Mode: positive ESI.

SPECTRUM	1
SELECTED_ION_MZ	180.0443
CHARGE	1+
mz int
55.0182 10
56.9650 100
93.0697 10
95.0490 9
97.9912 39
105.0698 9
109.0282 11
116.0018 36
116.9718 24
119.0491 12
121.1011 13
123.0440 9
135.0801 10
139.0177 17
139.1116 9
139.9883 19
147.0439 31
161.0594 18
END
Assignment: Low-mass fragments fit 105.0698 C8H9+, 55.0182 C3H3O+. It comes off at 349 s.

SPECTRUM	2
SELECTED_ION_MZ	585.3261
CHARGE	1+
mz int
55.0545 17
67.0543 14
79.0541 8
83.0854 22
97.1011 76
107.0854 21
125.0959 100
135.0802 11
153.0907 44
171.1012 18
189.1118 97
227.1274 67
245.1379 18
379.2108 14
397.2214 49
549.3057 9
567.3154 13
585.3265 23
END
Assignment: Best ion formula, uncertain: C30H49O11+. Estimated probability 0.88. It comes off at 347 s.
Fragment ions: 585.3265 precursor; 567.3154 C30H47O10+ loss of H2O; 549.3057 C30H45O9+ loss of 2 H2O; 397.2214 C21H33O7+; 379.2108 C21H31O6+; 245.1379 C12H21O5+; 227.1274 C12H19O4+; 189.1118 C9H17O4+; 171.1012 C9H15O3+; 153.0907 C9H13O2+; 135.0802 C9H11O+; 125.0959 C8H13O+; 107.0854 C8H11+; 97.1011 C7H13+; 83.0854 C6H11+; 79.0541 C6H7+; 67.0543 C5H7+; 55.0545 C4H7+

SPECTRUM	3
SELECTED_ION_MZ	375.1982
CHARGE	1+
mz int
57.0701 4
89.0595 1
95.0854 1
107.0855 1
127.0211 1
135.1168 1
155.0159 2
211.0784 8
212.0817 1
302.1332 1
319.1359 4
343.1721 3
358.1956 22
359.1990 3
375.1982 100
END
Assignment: C22H31O3S+; most likely C22H30O3S as [M+H]+. No structure assigned. Likely class: Benzene and substituted derivatives. Estimated probability 0.76. It comes off at 350 s.
Candidates for C22H30O3S [M+H]+, with the chance of each: 0.36 Cc1cc(O)c(C(C)(C)C)cc1S(=O)c1cc(C(C)(C)C)c(O)cc1C; 0.18 Cc1cc(S(=O)c2cc(C)c(O)c(C(C)(C)C)c2)cc(C(C)(C)C)c1O; 0.46 none of these
Fragment ions: 375.1982 precursor; 358.1956 C22H30O2S+•; 343.1721 C21H27O2S+ loss of CH4O; 319.1359 C18H23O3S+ loss of C4H8; 211.0784 C11H15O2S+; 155.0159 C7H7O2S+; 57.0701 C4H9+

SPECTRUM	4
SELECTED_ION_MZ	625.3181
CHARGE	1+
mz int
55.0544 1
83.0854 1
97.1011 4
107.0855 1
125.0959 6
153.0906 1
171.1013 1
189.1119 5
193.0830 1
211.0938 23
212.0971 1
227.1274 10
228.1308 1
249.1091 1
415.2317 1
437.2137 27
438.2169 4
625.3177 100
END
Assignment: Best ion formula, uncertain: C30H50NaO12+. It comes off at 349 s.
Fragment ions: 625.3177 precursor; 437.2137 C21H34NaO8+; 415.2317 C21H35O8+; 249.1091 C12H18NaO4+; 227.1274 C12H19O4+; 211.0938 C9H16NaO4+; 189.1119 C9H17O4+; 171.1013 C9H15O3+; 125.0959 C8H13O+; 107.0855 C8H11+; 97.1011 C7H13+; 83.0854 C6H11+

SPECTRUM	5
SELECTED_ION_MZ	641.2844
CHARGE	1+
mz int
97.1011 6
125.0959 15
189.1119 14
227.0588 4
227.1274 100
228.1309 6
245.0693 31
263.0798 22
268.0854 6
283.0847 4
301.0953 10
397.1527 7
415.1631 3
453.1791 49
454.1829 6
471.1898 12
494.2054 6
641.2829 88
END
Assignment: Low-mass fragments fit 125.0959 C8H13O+, 97.1011 C7H13+. It comes off at 347 s.

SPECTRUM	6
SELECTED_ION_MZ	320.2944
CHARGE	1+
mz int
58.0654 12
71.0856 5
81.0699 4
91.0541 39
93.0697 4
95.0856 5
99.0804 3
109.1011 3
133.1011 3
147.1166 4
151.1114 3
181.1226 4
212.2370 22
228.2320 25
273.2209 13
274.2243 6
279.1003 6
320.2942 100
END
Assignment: C21H38NO+; most likely C21H38NO as [M]+. No structure assigned. Likely class: Benzene and substituted derivatives. Estimated probability 0.84. It comes off at 352 s.
Candidates for C21H38NO [M]+, with the chance of each: 0.21 benzyl-(2-hydroxydodecyl)-dimethylazanium, CCCCCCCCCCC(O)C[N+](C)(C)Cc1ccccc1; 0.12 benzyl-dodecyl-(hydroxymethyl)-methylazanium, CCCCCCCCCCCC[N+](C)(CO)Cc1ccccc1; 0.67 none of these
Fragment ions: 320.2942 precursor; 228.2320 C14H30NO+ loss of C7H8; 212.2370 C14H30N+; 151.1114 C10H15O+; 147.1166 C11H15+; 133.1011 C10H13+; 109.1011 C8H13+; 99.0804 C6H11O+; 95.0856 C7H11+; 93.0697 C7H9+; 91.0541 C7H7+; 81.0699 C6H9+; 71.0856 C5H11+; 58.0654 C3H8N+

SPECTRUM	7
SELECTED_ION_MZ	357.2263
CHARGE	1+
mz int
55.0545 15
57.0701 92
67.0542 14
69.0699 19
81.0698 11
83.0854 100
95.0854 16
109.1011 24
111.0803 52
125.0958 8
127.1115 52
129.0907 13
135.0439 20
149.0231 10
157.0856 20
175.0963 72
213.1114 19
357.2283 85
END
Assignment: Best ion formula, uncertain: C19H33O6+. Estimated probability 0.69. It comes off at 352 s.
Fragment ions: 357.2283 precursor; 213.1114 C11H17O4+; 175.0963 C8H15O4+; 157.0856 C8H13O3+; 149.0231 C8H5O3+; 135.0439 C8H7O2+; 129.0907 C7H13O2+; 127.1115 C8H15O+; 125.0958 C8H13O+; 111.0803 C7H11O+; 109.1011 C8H13+; 95.0854 C7H11+; 83.0854 C6H11+; 81.0698 C6H9+; 69.0699 C5H9+; 67.0542 C5H7+; 57.0701 C4H9+; 55.0545 C4H7+

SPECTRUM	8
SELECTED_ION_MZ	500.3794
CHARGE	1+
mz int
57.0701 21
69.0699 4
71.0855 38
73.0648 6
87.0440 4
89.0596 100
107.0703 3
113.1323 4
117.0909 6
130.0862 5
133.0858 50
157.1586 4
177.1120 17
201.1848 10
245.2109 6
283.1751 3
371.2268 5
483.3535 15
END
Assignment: [M+NH4]+ of C24H50O9; best candidate, uncertain: CCCCCCCCOCCOCCOCCOCCOCCOCCOCCOCCO. Likely class: Organooxygen compounds. Estimated probability 0.65. It comes off at 345 s.
Candidates for C24H50O9 [M+NH4]+, with the chance of each: 0.65 CCCCCCCCOCCOCCOCCOCCOCCOCCOCCOCCO; 0.35 none of these
Fragment ions: 483.3535 C24H51O9+ loss of NH3; 371.2268 C16H35O9+; 245.2109 C14H29O3+; 201.1848 C12H25O2+; 177.1120 C8H17O4+; 157.1586 C10H21O+; 133.0858 C6H13O3+; 117.0909 C6H13O2+; 89.0596 C4H9O2+; 87.0440 C4H7O2+; 73.0648 C4H9O+; 71.0855 C5H11+; 57.0701 C4H9+

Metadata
Source given for the study: built environment
Acquired on: Q Exactive
This injection: method: C18 positive ESI Q Exactive Plus; setting: research building; material: linoleum surface swab; surface location: elevatorFloor; extract: 50% ethanol
Project: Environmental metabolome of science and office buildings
